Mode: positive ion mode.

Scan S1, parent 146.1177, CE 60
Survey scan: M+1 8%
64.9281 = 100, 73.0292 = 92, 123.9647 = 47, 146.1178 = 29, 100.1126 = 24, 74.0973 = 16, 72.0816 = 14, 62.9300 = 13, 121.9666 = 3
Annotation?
Composition C7H16NO2+; not identified further. tR 12.6 min.

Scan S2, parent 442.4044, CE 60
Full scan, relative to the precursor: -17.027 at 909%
81.0705 = 100 = C6H9+, 59.0500 = 48 = C3H7O+, 87.0448 = 48, 95.0858 = 39 = C7H11+, 93.0704 = 33 = C7H9+, 73.0293 = 31, 55.0552 = 28 = C4H7+, 105.0699 = 28 = C8H9+, 119.0860 = 26 = C9H11+, 69.0706 = 24 = C5H9+, 390.1098 = 23, 67.0551 = 23 = C5H7+, 221.8608 = 23, 165.9331 = 21, 121.0859 = 20
Annotation?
Tentative composition C30H52NO+. tR 13.0 min.

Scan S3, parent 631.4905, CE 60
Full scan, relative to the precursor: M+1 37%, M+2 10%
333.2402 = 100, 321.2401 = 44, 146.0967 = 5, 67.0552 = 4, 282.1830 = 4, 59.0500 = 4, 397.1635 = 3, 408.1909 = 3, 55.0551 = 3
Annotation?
Small ions: 146.0967 C10H12N+. Formula candidates: C34H67N2O8+ (score 0.31, explains 63%). tR 12.9 min.

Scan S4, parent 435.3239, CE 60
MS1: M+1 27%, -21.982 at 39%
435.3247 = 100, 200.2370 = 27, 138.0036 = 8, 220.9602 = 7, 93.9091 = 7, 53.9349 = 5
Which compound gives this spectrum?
Composition C28H44NaO2+; not identified further. Another ion of the same compound would help confirm this. tR 12.7 min.

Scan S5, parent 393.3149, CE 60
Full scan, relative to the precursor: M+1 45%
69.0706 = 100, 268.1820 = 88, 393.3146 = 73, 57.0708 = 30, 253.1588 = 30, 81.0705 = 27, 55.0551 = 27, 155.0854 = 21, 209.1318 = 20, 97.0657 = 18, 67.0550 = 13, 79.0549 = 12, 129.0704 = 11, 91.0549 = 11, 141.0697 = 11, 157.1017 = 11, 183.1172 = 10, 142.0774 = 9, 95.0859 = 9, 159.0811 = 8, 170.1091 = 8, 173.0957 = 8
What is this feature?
Small ions: 157.1017 C12H13+, 129.0704 C10H9+, 97.0657 C6H9O+, 95.0859 C7H11+, 91.0549 C7H7+, 81.0705 C6H9+, 79.0549 C6H7+, 69.0706 C5H9+, 67.0550 C5H7+. tR 12.7 min.

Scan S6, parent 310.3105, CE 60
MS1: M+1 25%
72.0452 = 100 = C3H6NO+, 310.3105 = 38 = precursor, 55.0552 = 13 = C4H7+, 69.0706 = 7 = C5H9+, 57.0707 = 7 = C4H9+, 100.0764 = 6 = C5H10NO+, 114.0915 = 5 = C6H12NO+ (C14H28 lost)
What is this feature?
Probably FA 18:1 amide of dimethylamine, C20H39NO, as [M+H]+. tR 11.9 min.

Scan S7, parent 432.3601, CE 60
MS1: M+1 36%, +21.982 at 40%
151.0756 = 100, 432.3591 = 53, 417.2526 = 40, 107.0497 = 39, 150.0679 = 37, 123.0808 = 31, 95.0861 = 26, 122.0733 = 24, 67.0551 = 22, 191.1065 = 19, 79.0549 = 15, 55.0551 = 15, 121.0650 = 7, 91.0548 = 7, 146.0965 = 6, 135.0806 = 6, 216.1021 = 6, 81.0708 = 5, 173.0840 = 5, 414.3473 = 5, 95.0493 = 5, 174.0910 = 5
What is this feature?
Small ions: 135.0806 C9H11O+, 123.0808 C8H11O+, 121.0650 C8H9O+, 107.0497 C7H7O+, 95.0861 C7H11+, 91.0548 C7H7+, 79.0549 C6H7+. tR 11.9 min.

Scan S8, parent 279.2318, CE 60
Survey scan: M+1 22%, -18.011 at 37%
67.0551 = 100 = C5H7+, 81.0706 = 72 = C6H9+ (C12H22O2 lost), 95.0860 = 50 = C7H11+ (C11H20O2 lost), 79.0550 = 33 = C6H7+, 55.0551 = 32 = C4H7+, 93.0704 = 27 = C7H9+ (C11H22O2 lost), 149.0232 = 16, 69.0708 = 10 = C5H9+, 107.0859 = 10 = C8H11+ (C10H20O2 lost), 95.0497 = 9 = C6H7O+ (C12H24O lost), 91.0549 = 9 = C7H7+ (C11H24O2 lost), 105.0701 = 8 = C8H9+ (C10H22O2 lost), 109.1015 = 8 = C8H13+ (C10H18O2 lost), 65.0392 = 7 = C5H5+, 147.1163 = 6, 58.0660 = 6, 111.0807 = 6 = C7H11O+ (C11H20O lost), 128.9728 = 5, 183.9094 = 5, 91.1115 = 5, 72.1035 = 4, 71.9508 = 4
What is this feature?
C18H31O2+; most likely C18H30O2 as [M+H]+. No structure assigned. tR 13.0 min.

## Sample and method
MS platform: Thermo Q Exactive Orbitrap
Run type: pooled QC
This injection: duration: 2 weeks; material: Feces; chromatography: Reversed phase; ACQUITY UPLC HSS T3 (100 x 2.1mm, 1.8um)
Dataset: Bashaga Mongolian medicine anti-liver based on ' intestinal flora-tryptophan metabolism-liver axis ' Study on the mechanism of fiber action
